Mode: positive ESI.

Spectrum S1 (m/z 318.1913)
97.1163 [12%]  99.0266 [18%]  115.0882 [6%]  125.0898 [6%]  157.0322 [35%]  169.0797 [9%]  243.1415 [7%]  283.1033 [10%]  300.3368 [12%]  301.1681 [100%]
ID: Tentative composition C15H28NO6+. This scan alone may not settle the call. It comes off at 9.4 min.

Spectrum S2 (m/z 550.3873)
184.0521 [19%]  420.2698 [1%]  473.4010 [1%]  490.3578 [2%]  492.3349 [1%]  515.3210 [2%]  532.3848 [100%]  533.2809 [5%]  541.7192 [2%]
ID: The ion is C28H57NO7P+. This scan alone may not settle the call. It comes off at 9.4 min.

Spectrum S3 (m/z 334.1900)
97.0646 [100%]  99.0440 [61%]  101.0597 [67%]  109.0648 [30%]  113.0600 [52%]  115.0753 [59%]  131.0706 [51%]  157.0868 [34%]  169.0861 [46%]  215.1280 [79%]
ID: Small ions: 157.0868 C8H13O3+, 131.0706 C6H11O3+, 113.0600 C6H9O2+. It comes off at 9.4 min.

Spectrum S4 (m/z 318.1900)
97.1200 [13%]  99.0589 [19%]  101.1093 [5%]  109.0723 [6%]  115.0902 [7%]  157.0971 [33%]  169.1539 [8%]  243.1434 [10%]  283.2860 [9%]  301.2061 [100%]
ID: The ion is C15H28NO6+. This scan alone may not settle the call. Some main peaks are unassigned, so the spectrum may be mixed. It comes off at 9.5 min.

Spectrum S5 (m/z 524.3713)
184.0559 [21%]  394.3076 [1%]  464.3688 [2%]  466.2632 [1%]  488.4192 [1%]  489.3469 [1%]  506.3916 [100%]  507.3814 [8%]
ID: The ion is C26H55NO7P+. This scan alone may not settle the call. Some main peaks are unassigned, so the spectrum may be mixed. It comes off at 9.5 min.

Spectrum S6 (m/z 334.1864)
97.0645 [82%][C6H9O+]  99.0438 [71%][C5H7O2+]  101.0596 [68%][C5H9O2+]  113.0598 [74%][C6H9O2+]  115.0752 [44%][C6H11O2+]  131.0709 [31%][C6H11O3+]  157.0850 [34%]  169.0868 [60%][C9H13O3+ loss of C6H15NO4]  215.1281 [100%][C11H19O4+ loss of C4H9NO3]  316.1904 [32%]
ID: Tentative composition C15H28NO7+. This spectrum alone may not be enough to confirm it. (p = 0.81). It comes off at 9.6 min.

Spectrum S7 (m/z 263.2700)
104.9922 [12%]  121.1011 [3%]  123.0807 [3%]  132.1385 [100%][C7H18NO+ loss of C7H17NO]  203.1075 [4%]  217.1591 [3%]  245.1173 [5%]  245.1540 [7%]  245.1896 [3%]  245.2267 [8%]
ID: Tentative composition C14H35N2O2+. (p = 0.74). It comes off at 9.6 min.

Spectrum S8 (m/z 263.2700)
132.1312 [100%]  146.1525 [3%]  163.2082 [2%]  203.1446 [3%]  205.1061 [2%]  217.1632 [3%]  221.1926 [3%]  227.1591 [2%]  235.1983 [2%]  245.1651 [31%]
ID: Tentative composition C14H35N2O2+. This scan alone may not settle the call. Some main peaks are unassigned, so the spectrum may be mixed. It comes off at 9.6 min.

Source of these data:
Species: Homo sapiens
MS platform: LTQ Velos ETD
Study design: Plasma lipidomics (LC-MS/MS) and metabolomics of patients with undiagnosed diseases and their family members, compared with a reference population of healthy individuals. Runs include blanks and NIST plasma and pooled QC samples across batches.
Method: LC-MS/MS lipidomics, positive mode
Material: blood plasma
Project: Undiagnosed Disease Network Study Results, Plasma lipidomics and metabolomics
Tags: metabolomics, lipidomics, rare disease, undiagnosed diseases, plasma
